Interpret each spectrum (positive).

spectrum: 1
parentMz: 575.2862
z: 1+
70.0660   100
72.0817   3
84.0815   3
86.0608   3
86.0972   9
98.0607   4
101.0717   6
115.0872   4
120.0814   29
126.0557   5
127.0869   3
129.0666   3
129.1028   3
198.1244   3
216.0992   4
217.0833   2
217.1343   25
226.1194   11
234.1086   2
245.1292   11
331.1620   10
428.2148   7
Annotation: Likely NC(=O)CCC(NC(=O)C1CCCN1C(=O)C1CCCN1C(=O)C(N)Cc1ccccc1)C(=O)NC(CO)C(=O)O or a close isomer (C27H38N6O8, [M+H]+). Likely class: Polypeptides. Retention 2.9 min.
Candidates for C27H38N6O8 [M+H]+, with the chance of each: NC(=O)CCC(NC(=O)C1CCCN1C(=O)C1CCCN1C(=O)C(N)Cc1ccccc1)C(=O)NC(CO)C(=O)O (73%); not listed (27%)
Fragment ions: 70.0660 C4H8N+; 86.0972 C5H12N+; 98.0607 C5H8NO+; 101.0717 C4H9N2O+; 115.0872 C5H11N2O+; 120.0814 C8H10N+; 126.0557 C6H8NO2+; 216.0992 C8H14N3O4+; 217.1343 C13H17N2O+; 226.1194 C10H16N3O3+; 245.1292 C14H17N2O2+; 331.1620 C13H23N4O6+; 428.2148 C18H30N5O7+

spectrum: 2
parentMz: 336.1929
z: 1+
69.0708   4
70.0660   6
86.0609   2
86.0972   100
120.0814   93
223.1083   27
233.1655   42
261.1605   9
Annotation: [M+H]+ of C17H25N3O4; a weak lead is Leu-Phe-Gly, CC(C)CC(N)C(=O)NC(Cc1ccccc1)C(=O)NCC(=O)O or something close to it. Retention 2.8 min.
Candidates for C17H25N3O4 [M+H]+, with the chance of each: Leu-Phe-Gly, CC(C)CC(N)C(=O)NC(Cc1ccccc1)C(=O)NCC(=O)O (38%); Ile-Phe-Gly, CCC(C)C(N)C(=O)NC(Cc1ccccc1)C(=O)NCC(=O)O (7%); not listed (55%)
Fragment ions: 69.0708 C5H9+; 70.0660 C4H8N+; 86.0972 C5H12N+; 120.0814 C8H10N+; 223.1083 C11H15N2O3+; 233.1655 C14H21N2O+; 261.1605 C15H21N2O2+

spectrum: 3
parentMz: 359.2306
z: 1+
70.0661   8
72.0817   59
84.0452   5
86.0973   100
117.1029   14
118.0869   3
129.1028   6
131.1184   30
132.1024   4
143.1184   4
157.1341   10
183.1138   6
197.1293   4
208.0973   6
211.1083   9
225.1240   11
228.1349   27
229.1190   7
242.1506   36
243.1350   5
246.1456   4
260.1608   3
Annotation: [M+H]+ of C16H30N4O5; a weak lead is Leu-Gln-Val, CC(C)CC(N)C(=O)NC(CCC(N)=O)C(=O)NC(C(=O)O)C(C)C or something close to it. Retention 2.7 min.
Candidates for C16H30N4O5 [M+H]+, with the chance of each: Leu-Gln-Val, CC(C)CC(N)C(=O)NC(CCC(N)=O)C(=O)NC(C(=O)O)C(C)C (7%); Val-Gln-Ile, CCC(C)C(NC(=O)C(CCC(N)=O)NC(=O)C(N)C(C)C)C(=O)O (5%); Val-Gln-Leu, CC(C)CC(NC(=O)C(CCC(N)=O)NC(=O)C(N)C(C)C)C(=O)O (4%); not listed (84%)
Fragment ions: 70.0661 C4H8N+; 72.0817 C4H10N+; 84.0452 C4H6NO+; 86.0973 C5H12N+; 117.1029 C5H13N2O+; 129.1028 C6H13N2O+; 131.1184 C6H15N2O+; 157.1341 C8H17N2O+; 183.1138 C9H15N2O2+; 211.1083 C10H15N2O3+; 225.1240 C11H17N2O3+; 228.1349 C10H18N3O3+; 229.1190 C10H17N2O4+; 242.1506 C11H20N3O3+; 243.1350 C11H19N2O4+; 246.1456 C10H20N3O4+

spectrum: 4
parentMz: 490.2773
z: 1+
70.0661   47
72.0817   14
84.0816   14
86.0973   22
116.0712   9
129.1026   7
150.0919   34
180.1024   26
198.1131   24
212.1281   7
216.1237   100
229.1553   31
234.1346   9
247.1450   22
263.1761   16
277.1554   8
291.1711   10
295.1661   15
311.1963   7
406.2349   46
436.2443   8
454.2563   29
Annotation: Best ion formula, uncertain: C22H40N3O9+. The call may need more than this one scan. Retention 2.8 min.
Fragment ions: 70.0661 C4H8N+; 72.0817 C4H10N+; 84.0816 C5H10N+; 86.0973 C5H12N+; 116.0712 C5H10NO2+; 129.1026 C6H13N2O+; 150.0919 C9H12NO+; 180.1024 C10H14NO2+; 198.1131 C10H16NO3+; 212.1281 C11H18NO3+; 216.1237 C10H18NO4+; 229.1553 C11H21N2O3+; 234.1346 C10H20NO5+; 247.1450 C14H19N2O2+; 263.1761 C15H23N2O2+; 295.1661 C15H23N2O4+; 406.2349 C21H32N3O5+; 454.2563 C22H36N3O7+

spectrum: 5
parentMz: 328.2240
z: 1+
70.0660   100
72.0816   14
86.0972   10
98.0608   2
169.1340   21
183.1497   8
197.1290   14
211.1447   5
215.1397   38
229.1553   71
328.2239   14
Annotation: [M+H]+ of C16H29N3O4; a weak lead is Diprotin B, CC(C)CC(NC(=O)C1CCCN1C(=O)C(N)C(C)C)C(=O)O or something close to it. Likely class: Carboxylic acids and derivatives. Retention 3.0 min.
Candidates for C16H29N3O4 [M+H]+, with the chance of each: Diprotin B, CC(C)CC(NC(=O)C1CCCN1C(=O)C(N)C(C)C)C(=O)O (30%); CCC(C)C(NC(=O)C1CCCN1C(=O)C(N)C(C)C)C(=O)O (11%); not listed (59%)
Fragment ions: 70.0660 C4H8N+; 72.0816 C4H10N+; 86.0972 C5H12N+; 169.1340 C9H17N2O+; 183.1497 C10H19N2O+; 197.1290 C10H17N2O2+; 211.1447 C11H19N2O2+; 215.1397 C10H19N2O3+; 229.1553 C11H21N2O3+; 328.2239 C16H30N3O4+ (precursor)

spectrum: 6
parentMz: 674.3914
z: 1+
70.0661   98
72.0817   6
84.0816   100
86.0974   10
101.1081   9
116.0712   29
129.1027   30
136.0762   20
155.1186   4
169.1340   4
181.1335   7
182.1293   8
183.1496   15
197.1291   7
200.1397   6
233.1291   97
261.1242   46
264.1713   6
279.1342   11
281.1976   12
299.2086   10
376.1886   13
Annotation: Best ion formula, uncertain: C33H52N7O8+. A better scan would help confirm this. Retention 3.1 min.
Fragment ions: 70.0661 C4H8N+; 72.0817 C4H10N+; 84.0816 C5H10N+; 86.0974 C5H12N+; 101.1081 C5H13N2+; 116.0712 C5H10NO2+; 129.1027 C6H13N2O+; 136.0762 C8H10NO+; 169.1340 C9H17N2O+; 181.1335 C10H17N2O+; 182.1293 C9H16N3O+; 183.1496 C10H19N2O+; 197.1291 C10H17N2O2+; 200.1397 C9H18N3O2+; 233.1291 C13H17N2O2+; 261.1242 C14H17N2O3+; 264.1713 C14H22N3O2+; 279.1342 C14H19N2O4+; 299.2086 C14H27N4O3+; 376.1886 C19H26N3O5+

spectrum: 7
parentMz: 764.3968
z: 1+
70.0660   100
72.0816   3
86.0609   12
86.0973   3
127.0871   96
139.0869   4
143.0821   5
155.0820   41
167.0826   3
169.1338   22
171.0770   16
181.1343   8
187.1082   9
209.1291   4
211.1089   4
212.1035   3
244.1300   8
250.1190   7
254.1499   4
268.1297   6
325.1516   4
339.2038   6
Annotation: Best ion formula, uncertain: C34H54N9O11+. Retention 2.9 min.
Fragment ions: 70.0660 C4H8N+; 86.0609 C4H8NO+; 127.0871 C6H11N2O+; 143.0821 C6H11N2O2+; 155.0820 C7H11N2O2+; 169.1338 C9H17N2O+; 171.0770 C7H11N2O3+; 181.1343 C10H17N2O+; 187.1082 C8H15N2O3+; 244.1300 C10H18N3O4+; 250.1190 C12H16N3O3+; 268.1297 C12H18N3O4+; 339.2038 C16H27N4O4+

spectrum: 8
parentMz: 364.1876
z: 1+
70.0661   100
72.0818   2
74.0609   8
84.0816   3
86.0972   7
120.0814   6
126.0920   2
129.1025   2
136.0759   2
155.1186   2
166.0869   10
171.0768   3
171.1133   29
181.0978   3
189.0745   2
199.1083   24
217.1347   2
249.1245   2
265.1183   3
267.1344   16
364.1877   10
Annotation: Likely Pro-Thr-Phe, CC(O)C(NC(=O)C1CCCN1)C(=O)NC(Cc1ccccc1)C(=O)O or a close isomer (C18H25N3O5, [M+H]+). Retention 2.7 min.
Candidates for C18H25N3O5 [M+H]+, with the chance of each: Pro-Thr-Phe, CC(O)C(NC(=O)C1CCCN1)C(=O)NC(Cc1ccccc1)C(=O)O (71%); not listed (29%)
Fragment ions: 70.0661 C4H8N+; 74.0609 C3H8NO+; 86.0972 C5H12N+; 120.0814 C8H10N+; 166.0869 C9H12NO2+; 171.1133 C8H15N2O2+; 199.1083 C9H15N2O3+; 267.1344 C13H19N2O4+; 364.1877 C18H26N3O5+ (precursor)

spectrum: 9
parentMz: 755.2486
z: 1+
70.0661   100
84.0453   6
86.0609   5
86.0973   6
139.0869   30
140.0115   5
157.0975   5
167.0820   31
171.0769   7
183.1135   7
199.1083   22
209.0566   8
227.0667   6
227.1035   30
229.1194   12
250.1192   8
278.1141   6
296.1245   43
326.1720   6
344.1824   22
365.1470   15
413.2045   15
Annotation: Best ion formula, uncertain: C27H44N6O17P+. Retention 3.0 min.
Fragment ions: 70.0661 C4H8N+; 84.0453 C4H6NO+; 86.0609 C4H8NO+; 86.0973 C5H12N+; 140.0115 C2H7NO4P+; 183.1135 C9H15N2O2+; 209.0566 C9H9N2O4+; 227.1035 C10H15N2O4+; 229.1194 C10H17N2O4+; 250.1192 C12H16N3O3+; 278.1141 C13H16N3O4+; 296.1245 C13H18N3O5+; 326.1720 C15H24N3O5+; 344.1824 C15H26N3O6+

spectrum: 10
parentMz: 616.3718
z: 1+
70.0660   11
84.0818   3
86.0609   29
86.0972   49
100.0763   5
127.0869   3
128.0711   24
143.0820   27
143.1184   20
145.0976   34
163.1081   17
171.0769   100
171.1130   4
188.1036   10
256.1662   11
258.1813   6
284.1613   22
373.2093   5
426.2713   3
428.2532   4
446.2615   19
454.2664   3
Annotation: Small ions: 171.0769 C7H11N2O3+, 163.1081 C6H15N2O3+, 145.0976 C6H13N2O2+, 143.1184 C7H15N2O+, 143.0820 C6H11N2O2+, 128.0711 C6H10NO2+, 100.0763 C5H10NO+, 86.0972 C5H12N+, 86.0609 C4H8NO+. Often a marker: 86.0972 (leucine or isoleucine immonium); isomers are possible. No formula scored well. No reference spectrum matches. Retention 2.8 min.

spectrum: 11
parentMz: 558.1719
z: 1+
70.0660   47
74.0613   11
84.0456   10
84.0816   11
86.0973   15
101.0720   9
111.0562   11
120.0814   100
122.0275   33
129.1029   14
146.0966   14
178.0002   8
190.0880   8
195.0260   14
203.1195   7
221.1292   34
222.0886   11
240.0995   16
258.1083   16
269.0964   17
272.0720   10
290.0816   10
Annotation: C22H32N5O8S2+; most likely C22H31N5O8S2 as [M+H]+. No structure assigned. Retention 2.8 min.
Candidates for C22H31N5O8S2 [M+H]+, with the chance of each: CC(O)C1NC(=O)C(CO)NC(=O)C(N)CSSCC(C(=O)O)NC(=O)C(Cc2ccccc2)NC1=O (in silico) (10%); not listed (90%)
Fragment ions: 70.0660 C4H8N+; 74.0613 C3H8NO+; 84.0456 C4H6NO+; 84.0816 C5H10N+; 86.0973 C5H12N+; 101.0720 C4H9N2O+; 111.0562 C5H7N2O+; 120.0814 C8H10N+; 122.0275 C3H8NO2S+; 129.1029 C6H13N2O+; 146.0966 C10H12N+; 203.1195 C12H15N2O+; 221.1292 C12H17N2O2+; 222.0886 C10H12N3O3+; 240.0995 C10H14N3O4+; 258.1083 C16H18OS+•; 272.0720 C18H10NO2+

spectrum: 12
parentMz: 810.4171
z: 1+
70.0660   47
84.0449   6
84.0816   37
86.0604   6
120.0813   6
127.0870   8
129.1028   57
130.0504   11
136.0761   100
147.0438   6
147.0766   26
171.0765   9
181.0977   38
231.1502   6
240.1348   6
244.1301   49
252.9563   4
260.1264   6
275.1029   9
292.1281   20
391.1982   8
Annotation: Best ion formula, uncertain: C39H56N9O10+. Retention 2.8 min.
Fragment ions: 70.0660 C4H8N+; 84.0449 C4H6NO+; 84.0816 C5H10N+; 86.0604 C4H8NO+; 120.0813 C8H10N+; 127.0870 C6H11N2O+; 129.1028 C6H13N2O+; 130.0504 C5H8NO3+; 136.0761 C8H10NO+; 147.0438 C9H7O2+; 147.0766 C5H11N2O3+; 171.0765 C7H11N2O3+; 181.0977 C9H13N2O2+; 231.1502 C14H19N2O+; 240.1348 C11H18N3O3+; 244.1301 C10H18N3O4+; 260.1264 C11H14N7O+; 275.1029 C14H15N2O4+; 292.1281 C10H14N9O2+

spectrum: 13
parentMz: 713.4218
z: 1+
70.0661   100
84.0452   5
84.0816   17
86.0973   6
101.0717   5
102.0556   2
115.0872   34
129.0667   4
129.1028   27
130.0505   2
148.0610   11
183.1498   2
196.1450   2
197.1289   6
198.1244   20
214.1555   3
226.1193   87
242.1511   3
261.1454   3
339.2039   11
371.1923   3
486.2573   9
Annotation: C32H57N8O10+; most likely C32H56N8O10 as [M+H]+. No structure assigned. Likely class: Carboxylic acids and derivatives. Retention 2.6 min.
Fragment ions: 70.0661 C4H8N+; 84.0452 C4H6NO+; 84.0816 C5H10N+; 86.0973 C5H12N+; 101.0717 C4H9N2O+; 115.0872 C5H11N2O+; 129.1028 C6H13N2O+; 148.0610 C5H10NO4+; 197.1289 C10H17N2O2+; 198.1244 C9H16N3O2+; 226.1193 C10H16N3O3+; 339.2039 C16H27N4O4+; 486.2573 C21H36N5O8+

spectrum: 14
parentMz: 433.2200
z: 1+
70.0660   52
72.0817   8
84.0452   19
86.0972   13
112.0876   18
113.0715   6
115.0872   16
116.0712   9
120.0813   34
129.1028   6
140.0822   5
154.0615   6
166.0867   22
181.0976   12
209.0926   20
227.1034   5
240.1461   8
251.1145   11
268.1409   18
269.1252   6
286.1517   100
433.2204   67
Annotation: C20H29N6O5+; most likely C20H28N6O5 as [M+H]+. No structure assigned. Retention 3.0 min.
Candidates, with the chance of each: N=C(N)NCCCC(NC(=O)C1CCC(=O)N1)C(=O)NC(Cc1ccccc1)C(=O)O as [M+H]+ (in silico) (16%); Glu-Arg-Phe, NC(N)=NCCCC(NC(=O)C(N)CCC(=O)O)C(=O)NC(Cc1ccccc1)C(=O)O as [M+H-H2O]+ (5%); not listed (79%)
Fragment ions: 70.0660 C4H8N+; 72.0817 C4H10N+; 84.0452 C4H6NO+; 86.0972 C5H12N+; 112.0876 C5H10N3+; 113.0715 C5H9N2O+; 115.0872 C5H11N2O+; 116.0712 C5H10NO2+; 120.0813 C8H10N+; 129.1028 C6H13N2O+; 140.0822 C6H10N3O+; 154.0615 C6H8N3O2+; 166.0867 C9H12NO2+; 181.0976 C9H13N2O2+; 209.0926 C10H13N2O3+; 227.1034 C10H15N2O4+; 240.1461 C10H18N5O2+; 251.1145 C11H15N4O3+; 268.1409 C11H18N5O3+; 269.1252 C11H17N4O4+; 286.1517 C11H20N5O4+; 433.2204 C20H29N6O5+ (precursor)

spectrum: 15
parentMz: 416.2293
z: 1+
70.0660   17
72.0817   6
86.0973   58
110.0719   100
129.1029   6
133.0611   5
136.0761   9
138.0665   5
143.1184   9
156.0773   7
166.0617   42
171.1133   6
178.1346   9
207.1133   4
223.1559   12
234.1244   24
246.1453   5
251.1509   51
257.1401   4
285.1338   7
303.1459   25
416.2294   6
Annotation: [M+H]+ of C21H29N5O4; a weak lead is CCC(C)C(N)C(=O)NC(Cc1cnc[nH]1)C(=O)NC(Cc1ccccc1)C(=O)O or something close to it. Likely class: Polypeptides. Retention 3.0 min.
Candidates for C21H29N5O4 [M+H]+, with the chance of each: CCC(C)C(N)C(=O)NC(Cc1cnc[nH]1)C(=O)NC(Cc1ccccc1)C(=O)O (19%); CC(C)CC(N)C(=O)NC(Cc1cnc[nH]1)C(=O)NC(Cc1ccccc1)C(=O)O (4%); not listed (77%)
Fragment ions: 70.0660 C4H8N+; 72.0817 C4H10N+; 86.0973 C5H12N+; 110.0719 C5H8N3+; 129.1029 C6H13N2O+; 133.0611 C4H9N2O3+; 136.0761 C8H10NO+; 138.0665 C6H8N3O+; 143.1184 C7H15N2O+; 156.0773 C6H10N3O2+; 166.0617 C7H8N3O2+; 171.1133 C8H15N2O2+; 178.1346 C10H16N3+; 207.1133 C11H15N2O2+; 223.1559 C11H19N4O+; 234.1244 C12H16N3O2+; 246.1453 C10H20N3O4+; 251.1509 C12H19N4O2+; 257.1401 C14H17N4O+; 303.1459 C15H19N4O3+; 416.2294 C21H30N5O4+ (precursor)

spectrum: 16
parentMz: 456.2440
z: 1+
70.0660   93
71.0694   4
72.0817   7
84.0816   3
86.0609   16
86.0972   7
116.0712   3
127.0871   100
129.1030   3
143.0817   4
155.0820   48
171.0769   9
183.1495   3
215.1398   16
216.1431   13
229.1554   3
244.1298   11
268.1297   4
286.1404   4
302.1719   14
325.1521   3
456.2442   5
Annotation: Small ions: 171.0769 C7H11N2O3+, 155.0820 C7H11N2O2+, 127.0871 C6H11N2O+, 86.0972 C5H12N+, 86.0609 C4H8NO+. No formula scored well. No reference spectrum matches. Retention 2.8 min.

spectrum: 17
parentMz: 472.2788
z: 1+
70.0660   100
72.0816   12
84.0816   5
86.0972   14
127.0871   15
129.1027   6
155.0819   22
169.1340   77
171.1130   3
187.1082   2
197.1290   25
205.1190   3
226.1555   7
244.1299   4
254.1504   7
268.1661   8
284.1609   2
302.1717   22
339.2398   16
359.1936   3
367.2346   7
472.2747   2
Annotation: C21H38N5O7+; most likely C21H37N5O7 as [M+H]+. No structure assigned. A better scan would help confirm this. Retention 3.0 min.
Fragment ions: 70.0660 C4H8N+; 72.0816 C4H10N+; 84.0816 C5H10N+; 86.0972 C5H12N+; 127.0871 C6H11N2O+; 129.1027 C6H13N2O+; 155.0819 C7H11N2O2+; 169.1340 C9H17N2O+; 197.1290 C10H17N2O2+; 226.1555 C11H20N3O2+; 254.1504 C12H20N3O3+; 268.1661 C13H22N3O3+; 302.1717 C13H24N3O5+; 367.2346 C18H31N4O4+; 472.2747 C21H38N5O7+ (precursor)

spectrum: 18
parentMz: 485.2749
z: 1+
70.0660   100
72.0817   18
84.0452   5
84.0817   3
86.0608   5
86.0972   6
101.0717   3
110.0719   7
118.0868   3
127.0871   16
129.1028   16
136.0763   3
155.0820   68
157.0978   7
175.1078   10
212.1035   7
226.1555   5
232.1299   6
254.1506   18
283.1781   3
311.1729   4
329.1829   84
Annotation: Best ion formula, uncertain: C21H37N6O7+. A better scan would help confirm this. Retention 3.0 min.
Fragment ions: 70.0660 C4H8N+; 72.0817 C4H10N+; 84.0452 C4H6NO+; 86.0608 C4H8NO+; 86.0972 C5H12N+; 110.0719 C5H8N3+; 127.0871 C6H11N2O+; 129.1028 C6H13N2O+; 155.0820 C7H11N2O2+; 157.0978 C7H13N2O2+; 175.1078 C7H15N2O3+; 212.1035 C9H14N3O3+; 226.1555 C11H20N3O2+; 232.1299 C9H18N3O4+; 254.1506 C12H20N3O3+; 329.1829 C14H25N4O5+

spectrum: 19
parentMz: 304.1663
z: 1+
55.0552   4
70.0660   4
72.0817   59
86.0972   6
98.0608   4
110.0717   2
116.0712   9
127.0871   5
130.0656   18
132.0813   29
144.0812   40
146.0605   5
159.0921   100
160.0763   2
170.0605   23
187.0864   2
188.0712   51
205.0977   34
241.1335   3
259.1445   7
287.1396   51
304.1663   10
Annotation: Likely Val-trp, CC(C)C(N)C(=O)NC(Cc1c[nH]c2ccccc12)C(=O)O or a close isomer (C16H21N3O3, [M+H]+). Likely class: Carboxylic acids and derivatives. Retention 3.0 min.
Candidates for C16H21N3O3 [M+H]+, with the chance of each: Val-trp, CC(C)C(N)C(=O)NC(Cc1c[nH]c2ccccc12)C(=O)O (75%); tryptophylvaline, CC(C)C(NC(=O)C(N)Cc1c[nH]c2ccccc12)C(=O)O (4%); 2-(2-aminopentanoylamino)-3-(1H-indol-3-yl)propanoic acid, CCCC(N)C(=O)NC(Cc1c[nH]c2ccccc12)C(=O)O (3%); not listed (18%)
Fragment ions: 70.0660 C4H8N+; 72.0817 C4H10N+; 86.0972 C5H12N+; 98.0608 C5H8NO+; 116.0712 C5H10NO2+; 127.0871 C6H11N2O+; 130.0656 C9H8N+; 132.0813 C9H10N+; 144.0812 C10H10N+; 146.0605 C9H8NO+; 159.0921 C10H11N2+; 170.0605 C11H8NO+; 188.0712 C11H10NO2+; 205.0977 C11H13N2O2+; 259.1445 C15H19N2O2+; 287.1396 C16H19N2O3+; 304.1663 C16H22N3O3+ (precursor)

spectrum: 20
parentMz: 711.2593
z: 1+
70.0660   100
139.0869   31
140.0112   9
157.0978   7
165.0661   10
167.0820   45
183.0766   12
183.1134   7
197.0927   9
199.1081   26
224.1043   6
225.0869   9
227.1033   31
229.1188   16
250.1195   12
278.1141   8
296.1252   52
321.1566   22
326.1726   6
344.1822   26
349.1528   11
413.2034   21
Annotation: Small ions: 167.0820 C8H11N2O2+, 165.0661 C8H9N2O2+, 157.0978 C7H13N2O2+, 139.0869 C7H11N2O+. No formula scored well. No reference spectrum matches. Retention 2.7 min.

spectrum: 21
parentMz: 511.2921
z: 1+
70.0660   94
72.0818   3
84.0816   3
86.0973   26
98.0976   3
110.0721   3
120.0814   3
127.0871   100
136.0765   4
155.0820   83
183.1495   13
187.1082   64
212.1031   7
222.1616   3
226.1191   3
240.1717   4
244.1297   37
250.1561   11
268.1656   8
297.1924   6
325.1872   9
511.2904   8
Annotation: Small ions: 155.0820 C7H11N2O2+, 127.0871 C6H11N2O+, 86.0973 C5H12N+. Often a marker: 86.0973 (leucine or isoleucine immonium); isomers are possible. No formula scored well. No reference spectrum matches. Retention 2.8 min.

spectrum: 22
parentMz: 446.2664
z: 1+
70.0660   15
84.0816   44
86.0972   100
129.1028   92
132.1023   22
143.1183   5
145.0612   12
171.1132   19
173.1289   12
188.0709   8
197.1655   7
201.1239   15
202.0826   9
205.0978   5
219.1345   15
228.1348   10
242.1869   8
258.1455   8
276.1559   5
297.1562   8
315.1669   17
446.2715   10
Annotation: Small ions: 173.1289 C8H17N2O2+, 171.1132 C8H15N2O2+, 145.0612 C5H9N2O3+, 143.1183 C7H15N2O+, 132.1023 C6H14NO2+, 129.1028 C6H13N2O+, 86.0972 C5H12N+. Often a marker: 86.0972 (leucine or isoleucine immonium); isomers are possible. No formula scored well. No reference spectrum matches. Retention 2.9 min.

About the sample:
Sample origin: Akkermansia muciniphila
MS platform: Q Exactive
Run details: extract: methanol-water 1:1; method: C18 reverse phase, positive ESI, Q Exactive; treatment: chemical mixture added; strain: ATCC BAA-835; time: 24 h
Dataset: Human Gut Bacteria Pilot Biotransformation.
Tags: biotransformation, hamburger
MassIVE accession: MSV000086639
